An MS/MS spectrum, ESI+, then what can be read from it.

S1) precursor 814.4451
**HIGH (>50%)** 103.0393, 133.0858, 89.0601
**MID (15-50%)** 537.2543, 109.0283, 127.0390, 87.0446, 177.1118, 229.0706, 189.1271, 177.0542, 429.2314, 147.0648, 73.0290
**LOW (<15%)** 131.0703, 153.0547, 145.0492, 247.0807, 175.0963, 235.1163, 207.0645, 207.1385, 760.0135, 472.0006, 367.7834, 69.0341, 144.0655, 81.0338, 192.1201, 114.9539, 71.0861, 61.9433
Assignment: Small ions: 144.0655 C6H10NO3+, 103.0393 C4H7O3+, 89.0601 C4H9O2+, 87.0446 C4H7O2+, 81.0338 C5H5O+, 73.0290 C3H5O2+, 71.0861 C5H11+, 69.0341 C4H5O+. Eluted at 4.9 min.

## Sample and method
Organism or sample type: Chamaedorea metallica
Acquired on: Orbitrap Fusion
Material: leaf
Setting: botanical garden, adult live plants
Data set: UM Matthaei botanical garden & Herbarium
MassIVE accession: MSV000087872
